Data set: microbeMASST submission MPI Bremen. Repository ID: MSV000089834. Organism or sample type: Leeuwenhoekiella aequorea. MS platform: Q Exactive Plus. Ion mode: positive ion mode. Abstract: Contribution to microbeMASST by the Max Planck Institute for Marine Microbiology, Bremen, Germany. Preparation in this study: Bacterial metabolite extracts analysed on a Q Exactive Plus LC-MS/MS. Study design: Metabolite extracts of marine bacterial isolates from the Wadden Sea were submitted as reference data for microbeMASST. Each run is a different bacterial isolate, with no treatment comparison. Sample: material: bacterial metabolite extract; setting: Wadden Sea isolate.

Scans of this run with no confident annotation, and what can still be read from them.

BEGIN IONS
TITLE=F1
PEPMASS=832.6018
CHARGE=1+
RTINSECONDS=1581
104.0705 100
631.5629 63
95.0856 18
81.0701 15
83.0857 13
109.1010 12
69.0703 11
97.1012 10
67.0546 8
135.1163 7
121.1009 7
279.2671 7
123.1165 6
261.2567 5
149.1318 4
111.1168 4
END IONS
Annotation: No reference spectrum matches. No confident formula. Fragments with one fitting formula: 135.1163 C10H15+, 123.1165 C9H15+, 121.1009 C9H13+, 109.1010 C8H13+, 104.0705 C4H10NO2+, 97.1012 C7H13+, 95.0856 C7H11+, 83.0857 C6H11+, 81.0701 C6H9+, 69.0703 C5H9+, 67.0546 C5H7+.

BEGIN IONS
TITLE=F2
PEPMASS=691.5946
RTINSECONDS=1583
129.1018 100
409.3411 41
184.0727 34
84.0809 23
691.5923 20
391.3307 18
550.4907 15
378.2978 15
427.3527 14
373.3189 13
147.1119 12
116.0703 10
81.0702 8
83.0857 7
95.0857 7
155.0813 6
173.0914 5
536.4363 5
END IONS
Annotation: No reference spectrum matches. No confident formula. Fragments with one fitting formula: 173.0914 C7H13N2O3+, 155.0813 C7H11N2O2+, 147.1119 C6H15N2O2+, 129.1018 C6H13N2O+, 116.0703 C5H10NO2+, 95.0857 C7H11+, 84.0809 C5H10N+, 83.0857 C6H11+, 81.0702 C6H9+. Commonly read as 84.0809 (lysine or pipecolate immonium), though other structures fit.

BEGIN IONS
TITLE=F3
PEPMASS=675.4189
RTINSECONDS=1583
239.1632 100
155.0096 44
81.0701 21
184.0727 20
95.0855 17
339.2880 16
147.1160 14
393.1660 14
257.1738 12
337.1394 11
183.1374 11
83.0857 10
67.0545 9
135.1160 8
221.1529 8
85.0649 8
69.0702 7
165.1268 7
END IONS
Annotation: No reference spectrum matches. Formula candidates: C35H64O10P+ 0.42. Fragments with one fitting formula: 165.1268 C11H17O+, 147.1160 C11H15+, 135.1160 C10H15+, 95.0855 C7H11+, 85.0649 C5H9O+, 83.0857 C6H11+, 81.0701 C6H9+, 69.0702 C5H9+, 67.0545 C5H7+.

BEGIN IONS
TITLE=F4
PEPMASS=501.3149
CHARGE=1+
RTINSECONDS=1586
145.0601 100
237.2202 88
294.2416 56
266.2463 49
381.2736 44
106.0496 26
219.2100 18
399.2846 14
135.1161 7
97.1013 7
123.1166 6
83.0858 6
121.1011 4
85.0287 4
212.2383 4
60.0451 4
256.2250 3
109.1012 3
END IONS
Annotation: Likely formula C25H44N2O8 ([M+H]+, ion C25H45N2O8+).
Annotated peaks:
- 83.0858 C6H11+
- 97.1013 C7H13+
- 106.0496 C3H8NO3+
- 123.1166 C9H15+
- 135.1161 C10H15+
- 145.0601 C5H9N2O3+
- 219.2100 C16H27+
- 237.2202 C16H29O+
- 294.2416 C18H32NO2+
- 381.2736 C21H37N2O4+ loss of C4H8O4
- 399.2846 C21H39N2O5+ loss of C4H6O3

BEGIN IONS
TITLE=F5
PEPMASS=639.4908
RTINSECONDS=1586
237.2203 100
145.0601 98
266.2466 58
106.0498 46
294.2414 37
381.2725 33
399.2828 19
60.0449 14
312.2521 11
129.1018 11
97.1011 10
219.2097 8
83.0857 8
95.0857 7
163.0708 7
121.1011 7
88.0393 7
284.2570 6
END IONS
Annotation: Likely formula C36H66N2O7 ([M+H]+, ion C36H67N2O7+).
Possible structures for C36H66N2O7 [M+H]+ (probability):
- CC(C)CCCCCCCC=CCCC(=O)OC(CCCCCCCCCCC(C)C)CC(=O)NCC(=O)NC(CO)C(=O)O, p=0.30
- CCCCCC=CCCCCCCCC(=O)OC(CCCCCCCC)CCCCCCC(=O)NCC(=O)NC(CO)C(=O)O, p=0.11
- none of these, p=0.59
Annotated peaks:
- 60.0449 C2H6NO+
- 83.0857 C6H11+
- 88.0393 C3H6NO2+
- 95.0857 C7H11+
- 97.1011 C7H13+
- 106.0498 C3H8NO3+
- 121.1011 C9H13+
- 129.1018 C6H13N2O+
- 145.0601 C5H9N2O3+
- 163.0708 C5H11N2O4+
- 219.2097 C16H27+
- 237.2203 C16H29O+
- 266.2466 C17H32NO+
- 284.2570 C17H34NO2+
- 294.2414 C18H32NO2+
- 312.2521 C18H34NO3+

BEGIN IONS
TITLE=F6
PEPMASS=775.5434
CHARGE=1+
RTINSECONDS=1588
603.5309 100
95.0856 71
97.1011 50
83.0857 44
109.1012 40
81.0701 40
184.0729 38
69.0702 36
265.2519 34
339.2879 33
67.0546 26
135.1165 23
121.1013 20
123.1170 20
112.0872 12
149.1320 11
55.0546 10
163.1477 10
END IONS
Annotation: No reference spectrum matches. No confident formula. Fragments with one fitting formula: 163.1477 C12H19+, 149.1320 C11H17+, 135.1165 C10H15+, 123.1170 C9H15+, 121.1013 C9H13+, 109.1012 C8H13+, 97.1011 C7H13+, 95.0856 C7H11+, 83.0857 C6H11+, 81.0701 C6H9+, 69.0702 C5H9+, 67.0546 C5H7+, 55.0546 C4H7+.

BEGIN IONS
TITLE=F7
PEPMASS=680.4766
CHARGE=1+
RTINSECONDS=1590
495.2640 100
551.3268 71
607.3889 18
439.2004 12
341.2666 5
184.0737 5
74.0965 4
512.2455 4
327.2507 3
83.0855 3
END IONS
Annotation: [M+NH4]+ of C42H63O4P; best candidate, uncertain: Tris(2,4-di-tert-butylphenyl)phosphate, CC(C)(C)c1ccc(OP(=O)(Oc2ccc(C(C)(C)C)cc2C(C)(C)C)Oc2ccc(C(C)(C)C)cc2C(C)(C)C)c(C(C)(C)C)c1.
Possible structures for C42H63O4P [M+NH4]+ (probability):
- Tris(2,4-di-tert-butylphenyl)phosphate, CC(C)(C)c1ccc(OP(=O)(Oc2ccc(C(C)(C)C)cc2C(C)(C)C)Oc2ccc(C(C)(C)C)cc2C(C)(C)C)c(C(C)(C)C)c1, p=0.62
- none of these, p=0.38
Annotated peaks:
- 184.0737 C5H15NO4P+
- 495.2640 C30H40O4P+ loss of C12H27N
- 551.3268 C34H48O4P+ loss of C8H19N
- 607.3889 C38H56O4P+ loss of C4H11N

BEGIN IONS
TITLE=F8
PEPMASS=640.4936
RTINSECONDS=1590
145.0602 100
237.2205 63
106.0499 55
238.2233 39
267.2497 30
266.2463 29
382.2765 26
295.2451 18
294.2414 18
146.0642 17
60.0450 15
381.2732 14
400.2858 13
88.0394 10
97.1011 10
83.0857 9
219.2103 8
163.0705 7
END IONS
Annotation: Tentatively CCCC=CC(CCCCCCC(=O)NCC(=O)NC(CO)C(=O)O)OC(=O)CCCCCCCCCCCCCCCCC or a related isomer (C36H66N2O7, [M+H]+). What was isolated is the M+1 isotope of that ion.

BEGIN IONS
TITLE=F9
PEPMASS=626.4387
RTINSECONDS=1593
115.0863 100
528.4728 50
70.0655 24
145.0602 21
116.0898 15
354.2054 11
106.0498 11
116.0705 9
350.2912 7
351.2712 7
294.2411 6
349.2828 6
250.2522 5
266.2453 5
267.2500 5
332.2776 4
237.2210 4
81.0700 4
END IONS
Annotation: Ion formula probably C33H65NNaO6S+. This scan alone may not settle the call. Some main peaks are unassigned, so the spectrum may be mixed.

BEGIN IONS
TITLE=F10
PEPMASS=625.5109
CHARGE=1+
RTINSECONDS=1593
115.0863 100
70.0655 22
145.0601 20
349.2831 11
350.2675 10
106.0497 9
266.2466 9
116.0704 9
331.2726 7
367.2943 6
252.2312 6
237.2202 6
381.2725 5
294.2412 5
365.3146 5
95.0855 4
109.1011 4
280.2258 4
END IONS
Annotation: Likely formula C36H68N2O6 ([M+H]+, ion C36H69N2O6+).
Annotated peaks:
- 70.0655 C4H8N+
- 95.0855 C7H11+
- 106.0497 C3H8NO3+
- 115.0863 C5H11N2O+
- 116.0704 C5H10NO2+
- 145.0601 C5H9N2O3+
- 237.2202 C16H29O+
- 252.2312 C16H30NO+
- 266.2466 C17H32NO+
- 294.2412 C18H32NO2+
- 331.2726 C21H35N2O+
- 349.2831 C21H37N2O2+
- 350.2675 C21H36NO3+
- 365.3146 C22H41N2O2+
- 367.2943 C21H39N2O3+

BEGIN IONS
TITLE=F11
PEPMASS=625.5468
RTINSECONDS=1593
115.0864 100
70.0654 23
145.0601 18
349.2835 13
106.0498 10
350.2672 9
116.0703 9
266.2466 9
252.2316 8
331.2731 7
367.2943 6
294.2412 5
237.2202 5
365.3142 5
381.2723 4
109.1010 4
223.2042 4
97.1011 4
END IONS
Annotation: Likely formula C37H72N2O5 ([M+H]+, ion C37H73N2O5+).
Possible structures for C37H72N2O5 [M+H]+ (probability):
- Ornithine-containing lipid, CC(C)CCCCCCCCCCCC(=O)OC(CCCCCCCCCCCC(C)C)CC(=O)NC(CCCN)C(=O)O, p=0.15
- CCCCCCCCCCCCCCC(CC(=O)NC(CCCN)C(=O)O)OC(=O)CCCCCCCCCCCC(C)C (in silico), p=0.06
- CCCCCCCCCCCCCCC(=O)OC(CCCCCCCCCCCCCC)CC(=O)NC(CCCN)C(=O)O (in silico), p=0.03
- none of these, p=0.76
Annotated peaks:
- 70.0654 C4H8N+
- 106.0498 C3H8NO3+
- 115.0864 C5H11N2O+
- 116.0703 C5H10NO2+
- 145.0601 C5H9N2O3+
- 237.2202 C16H29O+
- 252.2316 C16H30NO+
- 266.2466 C17H32NO+
- 294.2412 C18H32NO2+
- 331.2731 C21H35N2O+
- 365.3142 C22H41N2O2+
- 367.2943 C21H39N2O3+

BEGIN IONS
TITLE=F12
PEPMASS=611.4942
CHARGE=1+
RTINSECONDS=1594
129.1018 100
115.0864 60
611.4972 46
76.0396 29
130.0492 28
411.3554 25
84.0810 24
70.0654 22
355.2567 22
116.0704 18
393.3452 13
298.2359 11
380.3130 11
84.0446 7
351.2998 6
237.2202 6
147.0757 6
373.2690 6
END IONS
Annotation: Ion formula probably C35H67N2O6+. This scan alone may not settle the call.
Annotated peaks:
- 70.0654 C4H8N+
- 76.0396 C2H6NO2+
- 84.0446 C4H6NO+
- 84.0810 C5H10N+
- 115.0864 C5H11N2O+
- 116.0704 C5H10NO2+
- 129.1018 C6H13N2O+
- 130.0492 C5H8NO3+
- 147.0757 C5H11N2O3+
- 237.2202 C16H29O+
- 351.2998 C21H39N2O2+
- 373.2690 C19H37N2O5+
- 611.4972 C35H67N2O6+ precursor

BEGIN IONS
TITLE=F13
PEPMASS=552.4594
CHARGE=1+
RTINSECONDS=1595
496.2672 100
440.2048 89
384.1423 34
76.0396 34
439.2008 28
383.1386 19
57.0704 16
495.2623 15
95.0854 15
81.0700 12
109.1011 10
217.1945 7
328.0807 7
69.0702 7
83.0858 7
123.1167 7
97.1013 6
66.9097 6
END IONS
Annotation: Ion formula probably C33H62NO5+. This ion alone may not settle the call. Some main peaks are unassigned, so the spectrum may be mixed.

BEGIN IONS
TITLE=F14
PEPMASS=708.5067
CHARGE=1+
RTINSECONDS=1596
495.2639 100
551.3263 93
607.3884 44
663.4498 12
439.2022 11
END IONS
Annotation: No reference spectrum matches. Formula candidates: C46H66N3O3+ 0.29. Precursor loses C2H7N to 663.4498.

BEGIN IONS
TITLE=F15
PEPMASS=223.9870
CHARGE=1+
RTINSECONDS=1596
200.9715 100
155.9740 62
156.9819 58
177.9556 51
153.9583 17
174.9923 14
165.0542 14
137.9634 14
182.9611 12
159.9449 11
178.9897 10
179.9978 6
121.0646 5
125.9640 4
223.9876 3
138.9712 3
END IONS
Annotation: Likely inorganic or metal-containing ion.
